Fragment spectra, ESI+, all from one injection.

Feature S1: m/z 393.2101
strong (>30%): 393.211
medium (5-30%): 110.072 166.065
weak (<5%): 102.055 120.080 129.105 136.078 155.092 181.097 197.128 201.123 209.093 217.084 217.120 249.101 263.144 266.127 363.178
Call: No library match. No formula scored well. Fragments with one fitting formula: 102.055 C4H8NO2+. Elutes at 3.1 min.

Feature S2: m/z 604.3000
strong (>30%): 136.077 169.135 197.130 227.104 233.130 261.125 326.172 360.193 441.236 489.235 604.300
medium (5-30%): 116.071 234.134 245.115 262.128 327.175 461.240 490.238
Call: [M+H]+ of C29H41N5O9; probably beta-casochemotide-1, CC(C)C(NC(=O)C1CCCN1C(=O)C(N)Cc1ccc(O)cc1)C(=O)NC(CCC(=O)O)C(=O)N1CCCC1C(=O)O or a near isomer. Class: Polypeptides. Confidence 0.74. Elutes at 3.1 min.
Annotated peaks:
604.300 precursor
489.235 C24H33N4O7+
233.130 C13H17N2O2+
227.104 C10H15N2O4+
197.130 C10H17N2O2+
169.135 C9H17N2O+
136.077 C8H10NO+
116.071 C5H10NO2+
Ranked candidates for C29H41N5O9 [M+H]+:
74% beta-casochemotide-1, CC(C)C(NC(=O)C1CCCN1C(=O)C(N)Cc1ccc(O)cc1)C(=O)NC(CCC(=O)O)C(=O)N1CCCC1C(=O)O
26% none of these

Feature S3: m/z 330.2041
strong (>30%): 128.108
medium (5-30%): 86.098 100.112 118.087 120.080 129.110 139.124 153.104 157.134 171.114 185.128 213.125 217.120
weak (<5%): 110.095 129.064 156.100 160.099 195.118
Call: Best ion formula, uncertain: C15H28N3O5+. Confidence 0.56. Elutes at 3.3 min.
Annotated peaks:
217.120 C9H17N2O4+
213.125 C10H17N2O3+
185.128 C9H17N2O2+
171.114 C8H15N2O2+
157.134 C8H17N2O+
153.104 C8H13N2O+
139.124 C8H15N2+
128.108 C7H14NO+
120.080 C8H10N+
118.087 C5H12NO2+
100.112 C6H14N+
86.098 C5H12N+

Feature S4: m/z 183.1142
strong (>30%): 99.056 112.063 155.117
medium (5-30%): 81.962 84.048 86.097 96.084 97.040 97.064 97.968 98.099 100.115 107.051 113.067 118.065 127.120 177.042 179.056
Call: Best ion formula, uncertain: C9H15N2O2+. Possibly formed in the source. Elutes at 3.0 min.

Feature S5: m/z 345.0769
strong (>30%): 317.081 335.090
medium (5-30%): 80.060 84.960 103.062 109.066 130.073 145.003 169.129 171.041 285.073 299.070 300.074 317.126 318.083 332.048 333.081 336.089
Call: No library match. No formula scored well. Neutral losses: CO to 317.081, CH2O2 to 299.070. Elutes at 2.5 min.

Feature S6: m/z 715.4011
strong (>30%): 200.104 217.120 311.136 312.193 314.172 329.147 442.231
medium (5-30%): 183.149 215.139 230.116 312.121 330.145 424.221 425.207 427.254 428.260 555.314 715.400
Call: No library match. No formula scored well. Elutes at 3.3 min.

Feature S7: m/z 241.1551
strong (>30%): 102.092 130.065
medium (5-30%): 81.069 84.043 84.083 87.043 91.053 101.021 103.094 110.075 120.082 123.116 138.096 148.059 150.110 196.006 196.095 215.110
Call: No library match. Tentative formulas, best first: C12H21N2O3+ 0.46. Fragments with one fitting formula: 87.043 C4H7O2+. Elutes at 2.7 min.

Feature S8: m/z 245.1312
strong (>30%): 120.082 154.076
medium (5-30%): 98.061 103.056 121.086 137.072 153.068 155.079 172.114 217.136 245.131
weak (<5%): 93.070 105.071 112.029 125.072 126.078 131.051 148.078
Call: [M+H]+ of C14H16N2O2; probably cyclo(L-Phe-D-Pro), O=C1NC(Cc2ccccc2)C(=O)N2CCCC12 or a near isomer. Class: Carboxylic acids and derivatives. Confidence 0.84. Elutes at 3.4 min.
Annotated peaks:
245.131 precursor
217.136 C13H17N2O+ (loss of CO)
172.114 C12H14N+ (loss of C2H3NO2)
137.072 C7H9N2O+
125.072 C6H9N2O+
120.082 C8H10N+
103.056 C8H7+
98.061 C5H8NO+
Ranked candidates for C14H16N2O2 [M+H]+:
84% cyclo(L-Phe-D-Pro), O=C1NC(Cc2ccccc2)C(=O)N2CCCC12
16% none of these

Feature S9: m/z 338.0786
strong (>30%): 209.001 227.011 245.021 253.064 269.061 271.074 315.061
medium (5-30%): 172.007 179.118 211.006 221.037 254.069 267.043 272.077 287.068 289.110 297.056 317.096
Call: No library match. No formula scored well. Elutes at 2.2 min.

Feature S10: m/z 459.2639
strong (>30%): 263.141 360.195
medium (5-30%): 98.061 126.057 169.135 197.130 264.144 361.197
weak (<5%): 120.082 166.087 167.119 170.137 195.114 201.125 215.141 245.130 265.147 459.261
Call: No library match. Tentative formulas, best first: C29H35N2O3+ 0.14. Fragments with one fitting formula: 169.135 C9H17N2O+, 126.057 C6H8NO2+. Elutes at 3.4 min.

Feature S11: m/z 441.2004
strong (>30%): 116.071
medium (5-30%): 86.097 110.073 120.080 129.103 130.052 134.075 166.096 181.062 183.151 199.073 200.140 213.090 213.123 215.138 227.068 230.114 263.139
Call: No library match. Tentative formulas, best first: C24H29N2O6+ 0.12. Fragments with one fitting formula: 116.071 C5H10NO2+, 86.097 C5H12N+. Elutes at 3.0 min.

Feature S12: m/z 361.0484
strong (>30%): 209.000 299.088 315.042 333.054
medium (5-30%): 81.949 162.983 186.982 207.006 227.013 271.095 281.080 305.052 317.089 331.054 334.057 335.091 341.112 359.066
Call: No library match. Tentative formulas, best first: C16H13N2O6S+ 0.31. Neutral losses: CO to 333.054, CH2O2 to 315.042, HPO3 to 281.080. Elutes at 2.2 min.

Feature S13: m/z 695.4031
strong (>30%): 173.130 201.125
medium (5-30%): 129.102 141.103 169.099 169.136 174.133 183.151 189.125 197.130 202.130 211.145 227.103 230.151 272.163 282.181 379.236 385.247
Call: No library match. No formula scored well. Elutes at 3.5 min.

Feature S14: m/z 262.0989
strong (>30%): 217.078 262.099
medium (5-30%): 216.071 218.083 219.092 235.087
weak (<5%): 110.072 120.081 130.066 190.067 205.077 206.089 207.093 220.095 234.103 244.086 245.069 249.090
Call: [M+H]+ of C16H11N3O; best candidate, uncertain: 10H-indolo[3,2-b]quinoline-11-carboxamide, NC(=O)c1c2ccccc2nc2c1[nH]c1ccccc12. Confidence 0.51. Elutes at 3.3 min.
Annotated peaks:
262.099 precursor
235.087 C15H11N2O+ (loss of HCN)
219.092 C15H11N2+ (loss of HNCO)
217.078 C15H9N2+ (loss of CH3NO)
Ranked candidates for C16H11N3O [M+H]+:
51% 10H-indolo[3,2-b]quinoline-11-carboxamide, NC(=O)c1c2ccccc2nc2c1[nH]c1ccccc12
49% none of these

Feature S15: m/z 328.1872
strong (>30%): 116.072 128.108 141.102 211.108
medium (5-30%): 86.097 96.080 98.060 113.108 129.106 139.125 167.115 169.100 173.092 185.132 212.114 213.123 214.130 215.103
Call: C15H26N3O5+; most likely C15H25N3O5 as [M+H]+. No structure assigned. Confidence 0.76. Elutes at 2.7 min.
Annotated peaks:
215.103 C9H15N2O4+
213.123 C10H17N2O3+
211.108 C10H15N2O3+
185.132 C14H17+
173.092 C7H13N2O3+
169.100 C13H13+
141.102 C7H13N2O+
139.125 C8H15N2+
128.108 C7H14NO+
116.072 C5H10NO2+
113.108 C6H13N2+
98.060 C5H8NO+
96.080 C6H10N+
86.097 C5H12N+

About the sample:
Source given for the study: environmental samples
Acquired on: maXis
Preparation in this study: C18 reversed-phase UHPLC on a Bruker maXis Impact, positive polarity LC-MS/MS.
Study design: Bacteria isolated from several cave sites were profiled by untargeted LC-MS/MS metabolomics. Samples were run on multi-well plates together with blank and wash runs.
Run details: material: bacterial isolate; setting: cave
Data set: Cave Bacteria Metabolic Profiling
Repository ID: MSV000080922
